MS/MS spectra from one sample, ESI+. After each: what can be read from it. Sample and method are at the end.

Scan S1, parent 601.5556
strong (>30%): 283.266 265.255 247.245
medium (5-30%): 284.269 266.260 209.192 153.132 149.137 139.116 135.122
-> Ranked ion formulas (unconfirmed): C40H73O3+ 0.27. Retention time: 7.4 min.

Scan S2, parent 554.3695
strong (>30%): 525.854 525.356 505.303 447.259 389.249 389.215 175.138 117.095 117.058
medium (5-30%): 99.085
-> Unassigned. Retention time: 7.7 min.

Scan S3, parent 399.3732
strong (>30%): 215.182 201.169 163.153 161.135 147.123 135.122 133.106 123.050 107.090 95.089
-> Tentative composition C27H47N2+. This scan alone may not settle the call. Retention time: 7.8 min.

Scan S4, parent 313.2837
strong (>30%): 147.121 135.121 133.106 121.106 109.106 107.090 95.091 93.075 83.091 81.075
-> Tentative composition C18H37N2O2+. This scan alone may not settle the call. Much of the strong signal is not assigned to this ion. Retention time: 7.8 min.

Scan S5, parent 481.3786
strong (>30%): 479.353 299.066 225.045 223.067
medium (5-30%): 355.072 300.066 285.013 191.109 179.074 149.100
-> Likely siloxane background ion. This scan alone may not settle the call. Confidence 0.93. Retention time: 7.9 min.

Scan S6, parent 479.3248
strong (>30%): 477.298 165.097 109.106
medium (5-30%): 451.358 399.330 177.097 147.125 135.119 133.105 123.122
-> Not annotated. Retention time: 8.2 min.

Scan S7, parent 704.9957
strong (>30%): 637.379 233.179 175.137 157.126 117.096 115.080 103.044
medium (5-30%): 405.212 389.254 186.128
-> No annotation. Retention time: 8.2 min.

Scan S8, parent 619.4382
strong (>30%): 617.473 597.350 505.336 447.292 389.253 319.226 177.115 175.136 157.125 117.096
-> Unknown. Retention time: 8.7 min.

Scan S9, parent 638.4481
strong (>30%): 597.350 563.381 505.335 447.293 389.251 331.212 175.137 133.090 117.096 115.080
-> No confident match or formula. Retention time: 8.8 min.

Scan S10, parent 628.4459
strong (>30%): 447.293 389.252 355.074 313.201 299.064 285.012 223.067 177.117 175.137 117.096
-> Likely siloxane background ion. Confidence 0.95. Retention time: 9.1 min.

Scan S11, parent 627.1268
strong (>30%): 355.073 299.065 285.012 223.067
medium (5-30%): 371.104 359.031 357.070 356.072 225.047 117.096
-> Likely siloxane background ion. Confidence 0.95. Retention time: 9.1 min.

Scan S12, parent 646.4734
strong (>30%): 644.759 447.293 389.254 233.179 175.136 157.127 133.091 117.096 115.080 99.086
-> Tentative composition C31H68NO12+. The call may need more than this one scan. Much of the strong signal is not assigned to this ion. Retention time: 9.2 min.

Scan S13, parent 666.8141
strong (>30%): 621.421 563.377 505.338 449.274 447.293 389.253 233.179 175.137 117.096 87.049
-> Likely inorganic or metal-containing ion. This scan alone may not settle the call. Confidence 0.69. Retention time: 10.1 min.

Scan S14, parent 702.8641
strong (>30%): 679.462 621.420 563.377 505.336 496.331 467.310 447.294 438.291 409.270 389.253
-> Likely salt cluster ion: C7H14O21P2Na9+. This scan alone may not settle the call. Confidence 0.76. Retention time: 11.4 min.

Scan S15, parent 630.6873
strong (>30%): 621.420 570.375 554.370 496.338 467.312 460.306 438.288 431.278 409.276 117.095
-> Likely inorganic or metal-containing ion. This scan alone may not settle the call. Confidence 0.75. Retention time: 11.6 min.

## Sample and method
Organism: Mus musculus
Acquired on: impact
Infection phase: post
Health: Chagas disease (infected)
Treatment: Trypanosoma cruzi infection (CL+Luc)
Method: LC-MS C18 positive ESI, maXis Impact
Material: feces
Extract: 50% methanol
Time: day 90 post-infection
Latitude and longitude as deposited: 32.84 N, 117.26 W
